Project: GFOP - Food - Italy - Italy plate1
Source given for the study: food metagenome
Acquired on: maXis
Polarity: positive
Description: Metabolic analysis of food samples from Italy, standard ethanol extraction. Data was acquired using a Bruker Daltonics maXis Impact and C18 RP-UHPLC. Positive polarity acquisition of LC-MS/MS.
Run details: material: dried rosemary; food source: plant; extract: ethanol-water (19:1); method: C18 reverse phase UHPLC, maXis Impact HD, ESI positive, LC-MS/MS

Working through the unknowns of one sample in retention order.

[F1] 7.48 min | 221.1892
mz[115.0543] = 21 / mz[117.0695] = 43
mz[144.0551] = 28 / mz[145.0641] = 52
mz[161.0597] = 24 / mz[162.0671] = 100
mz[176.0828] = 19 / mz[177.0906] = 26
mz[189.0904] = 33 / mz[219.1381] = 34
Best ion formula, uncertain: C15H25O+. Much of the strong signal is not assigned to this ion.

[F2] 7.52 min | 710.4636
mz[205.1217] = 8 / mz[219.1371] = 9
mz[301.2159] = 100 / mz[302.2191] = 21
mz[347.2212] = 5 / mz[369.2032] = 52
Best ion formula, uncertain: C42H64NO8+. Another ion of the same compound would help confirm this.
Peak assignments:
- 205.1217 C13H17O2+
- 219.1371 C14H19O2+
- 301.2159 C20H29O2+
- 347.2212 C21H31O4+
- 369.2032 C23H29O4+

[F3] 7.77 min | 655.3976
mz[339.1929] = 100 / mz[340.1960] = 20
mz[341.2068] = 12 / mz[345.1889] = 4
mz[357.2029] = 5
Best ion formula, uncertain: C40H56NaO6+.
Peak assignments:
- 341.2068 C20H30NaO3+

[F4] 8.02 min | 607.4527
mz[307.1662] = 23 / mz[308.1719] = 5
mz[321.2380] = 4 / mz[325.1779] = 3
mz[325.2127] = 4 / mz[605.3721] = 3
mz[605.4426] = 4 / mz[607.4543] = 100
Best ion formula, uncertain: C40H61O4+. The selected precursor is its M+2 isotope peak.

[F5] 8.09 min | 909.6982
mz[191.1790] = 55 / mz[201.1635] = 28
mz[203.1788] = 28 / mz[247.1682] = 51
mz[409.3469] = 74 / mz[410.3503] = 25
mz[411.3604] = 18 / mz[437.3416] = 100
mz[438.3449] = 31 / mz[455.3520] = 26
Best ion formula, uncertain: C60H93O6+.
Peak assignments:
- 191.1790 C14H23+
- 201.1635 C15H21+
- 203.1788 C15H23+
- 247.1682 C16H23O2+
- 409.3469 C29H45O+
- 411.3604 C29H47O+
- 437.3416 C30H45O2+
- 455.3520 C30H47O3+

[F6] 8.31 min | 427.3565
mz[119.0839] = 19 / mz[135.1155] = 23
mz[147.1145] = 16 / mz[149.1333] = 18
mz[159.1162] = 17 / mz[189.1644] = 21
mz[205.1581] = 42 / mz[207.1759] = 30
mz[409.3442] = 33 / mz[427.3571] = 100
The ion is C29H47O2+.

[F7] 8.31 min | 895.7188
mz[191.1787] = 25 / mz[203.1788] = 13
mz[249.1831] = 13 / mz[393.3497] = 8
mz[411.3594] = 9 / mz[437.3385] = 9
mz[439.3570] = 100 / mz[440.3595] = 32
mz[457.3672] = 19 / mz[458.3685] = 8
Best ion formula, uncertain: C60H95O5+.
Peak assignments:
- 191.1787 C14H23+
- 203.1788 C15H23+
- 249.1831 C16H25O2+
- 393.3497 C29H45+
- 411.3594 C29H47O+
- 437.3385 C30H45O2+
- 439.3570 C30H47O2+
- 457.3672 C30H49O3+

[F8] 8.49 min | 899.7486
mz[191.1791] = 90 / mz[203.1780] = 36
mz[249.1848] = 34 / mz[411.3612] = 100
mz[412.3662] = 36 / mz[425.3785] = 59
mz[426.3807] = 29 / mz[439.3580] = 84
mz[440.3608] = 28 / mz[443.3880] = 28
Formula: undetermined. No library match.
